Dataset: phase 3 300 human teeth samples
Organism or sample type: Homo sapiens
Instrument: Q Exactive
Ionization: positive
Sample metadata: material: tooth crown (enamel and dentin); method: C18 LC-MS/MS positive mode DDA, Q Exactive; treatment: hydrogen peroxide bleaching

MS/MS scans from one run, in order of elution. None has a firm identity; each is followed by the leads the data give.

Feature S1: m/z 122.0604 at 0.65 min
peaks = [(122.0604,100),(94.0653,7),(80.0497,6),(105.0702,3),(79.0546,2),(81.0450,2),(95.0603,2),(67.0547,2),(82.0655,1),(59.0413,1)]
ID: Ion C7H8NO+, likely [M+H]+ of C7H7NO; structure open.
Peak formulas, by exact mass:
- m/z 67.0547 C5H7+
- m/z 79.0546 C6H7+
- m/z 80.0497 C5H6N+
- m/z 94.0653 C6H8N+
- m/z 122.0604 C7H8NO+ (precursor)
Candidates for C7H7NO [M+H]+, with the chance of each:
- 2-Acetylpyridine, CC(=O)c1ccccn1 0.14
- 3-acetylpyridine, CC(=O)c1cccnc1 0.07
- Benzamide, NC(=O)c1ccccc1 0.05
- 5,6-dihydro-1H-cyclopenta[b]pyrrol-4-one, O=C1CCc2[nH]ccc21 0.04
- 4,5-dihydro-1H-cyclopenta[b]pyrrol-6-one, O=C1CCc2cc[nH]c21 0.03
- none of these 0.67

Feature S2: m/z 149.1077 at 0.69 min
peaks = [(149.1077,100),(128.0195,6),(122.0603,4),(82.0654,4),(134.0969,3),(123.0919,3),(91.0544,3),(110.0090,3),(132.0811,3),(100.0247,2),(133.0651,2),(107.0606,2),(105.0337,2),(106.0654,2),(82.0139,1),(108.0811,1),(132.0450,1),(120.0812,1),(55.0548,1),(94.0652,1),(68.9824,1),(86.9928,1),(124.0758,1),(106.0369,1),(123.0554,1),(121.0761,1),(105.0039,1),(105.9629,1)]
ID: The ion is C9H13N2+.

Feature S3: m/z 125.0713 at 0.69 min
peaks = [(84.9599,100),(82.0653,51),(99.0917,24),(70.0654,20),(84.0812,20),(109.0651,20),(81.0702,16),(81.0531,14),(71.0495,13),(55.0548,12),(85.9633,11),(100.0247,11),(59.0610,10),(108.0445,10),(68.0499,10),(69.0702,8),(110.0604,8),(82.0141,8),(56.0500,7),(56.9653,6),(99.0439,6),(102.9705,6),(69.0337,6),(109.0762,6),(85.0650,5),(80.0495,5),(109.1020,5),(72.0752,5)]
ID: Best ion formula, uncertain: C6H9N2O+. Much of the strong signal is not assigned to this ion.

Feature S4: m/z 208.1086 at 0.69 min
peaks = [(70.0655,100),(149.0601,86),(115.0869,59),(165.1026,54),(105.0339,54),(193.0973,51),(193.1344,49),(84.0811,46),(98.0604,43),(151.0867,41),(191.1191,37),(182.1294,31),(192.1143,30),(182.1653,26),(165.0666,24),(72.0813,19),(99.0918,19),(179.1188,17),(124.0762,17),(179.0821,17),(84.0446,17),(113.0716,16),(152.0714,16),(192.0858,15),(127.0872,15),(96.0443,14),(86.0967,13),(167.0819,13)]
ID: The ion is C10H14N3O2+. A better scan would help confirm this.
Peak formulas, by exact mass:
- m/z 70.0655 C4H8N+
- m/z 72.0813 C4H10N+
- m/z 84.0446 C4H6NO+
- m/z 84.0811 C5H10N+
- m/z 96.0443 C5H6NO+
- m/z 98.0604 C5H8NO+
- m/z 99.0918 C5H11N2+
- m/z 105.0339 C7H5O+
- m/z 113.0716 C5H9N2O+
- m/z 115.0869 C5H11N2O+
- m/z 124.0762 C7H10NO+
- m/z 127.0872 C6H11N2O+
- m/z 149.0601 C9H9O2+
- m/z 151.0867 C8H11N2O+
- m/z 152.0714 C8H10NO2+
- m/z 165.0666 C8H9N2O2+
- m/z 165.1026 C9H13N2O+
- m/z 167.0819 C8H11N2O2+
- m/z 179.0821 C9H11N2O2+

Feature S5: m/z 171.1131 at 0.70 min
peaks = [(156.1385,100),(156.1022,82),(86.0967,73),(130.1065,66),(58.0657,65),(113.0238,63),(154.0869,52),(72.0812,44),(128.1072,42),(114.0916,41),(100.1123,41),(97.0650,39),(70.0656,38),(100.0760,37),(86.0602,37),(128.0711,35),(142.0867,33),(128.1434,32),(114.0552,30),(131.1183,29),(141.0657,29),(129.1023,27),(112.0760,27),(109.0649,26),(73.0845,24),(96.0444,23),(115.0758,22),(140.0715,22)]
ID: Ion C8H15N2O2+, likely [M+H]+ of C8H14N2O2; structure open.
Peak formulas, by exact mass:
- m/z 58.0657 C3H8N+
- m/z 70.0656 C4H8N+
- m/z 72.0812 C4H10N+
- m/z 86.0602 C4H8NO+
- m/z 86.0967 C5H12N+
- m/z 96.0444 C5H6NO+
- m/z 97.0650 C6H9O+
- m/z 100.0760 C5H10NO+
- m/z 100.1123 C6H14N+
- m/z 109.0649 C7H9O+
- m/z 112.0760 C6H10NO+
- m/z 114.0552 C5H8NO2+
- m/z 114.0916 C6H12NO+
- m/z 115.0758 C6H11O2+
- m/z 128.0711 C6H10NO2+
- m/z 128.1072 C7H14NO+
- m/z 129.1023 C6H13N2O+
- m/z 140.0715 C7H10NO2+
- m/z 141.0657 C6H9N2O2+
- m/z 142.0867 C7H12NO2+
- m/z 154.0869 C8H12NO2+

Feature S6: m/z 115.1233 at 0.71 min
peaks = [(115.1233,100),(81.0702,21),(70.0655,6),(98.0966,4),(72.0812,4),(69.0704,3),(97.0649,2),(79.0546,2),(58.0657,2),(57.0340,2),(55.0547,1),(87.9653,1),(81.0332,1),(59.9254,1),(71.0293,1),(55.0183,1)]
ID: Ion C6H15N2+, likely [M+H]+ of C6H14N2; structure open.

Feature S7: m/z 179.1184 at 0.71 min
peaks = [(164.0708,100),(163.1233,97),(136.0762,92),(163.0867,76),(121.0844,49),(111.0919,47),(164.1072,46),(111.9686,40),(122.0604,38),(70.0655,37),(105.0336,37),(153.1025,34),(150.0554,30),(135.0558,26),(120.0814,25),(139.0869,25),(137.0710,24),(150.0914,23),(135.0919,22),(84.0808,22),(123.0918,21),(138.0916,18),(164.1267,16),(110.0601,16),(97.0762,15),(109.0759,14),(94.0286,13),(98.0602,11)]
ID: Best ion formula, uncertain: C10H15N2O+. Possibly formed in the source.
Peak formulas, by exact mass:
- m/z 70.0655 C4H8N+
- m/z 84.0808 C5H10N+
- m/z 94.0286 C5H4NO+
- m/z 97.0762 C5H9N2+
- m/z 98.0602 C5H8NO+
- m/z 105.0336 C7H5O+
- m/z 109.0759 C6H9N2+
- m/z 110.0601 C6H8NO+
- m/z 111.0919 C6H11N2+
- m/z 120.0814 C8H10N+
- m/z 122.0604 C7H8NO+
- m/z 123.0918 C7H11N2+
- m/z 135.0558 C7H7N2O+
- m/z 135.0919 C8H11N2+
- m/z 136.0762 C8H10NO+
- m/z 137.0710 C7H9N2O+
- m/z 138.0916 C8H12NO+
- m/z 139.0869 C7H11N2O+
- m/z 150.0914 C9H12NO+
- m/z 153.1025 C8H13N2O+
- m/z 163.0867 C9H11N2O+

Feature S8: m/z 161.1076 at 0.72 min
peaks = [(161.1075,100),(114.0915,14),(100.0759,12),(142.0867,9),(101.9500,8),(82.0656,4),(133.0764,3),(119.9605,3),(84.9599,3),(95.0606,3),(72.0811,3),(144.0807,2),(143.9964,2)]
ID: Best ion formula, uncertain: C10H13N2+. A better scan would help confirm this.
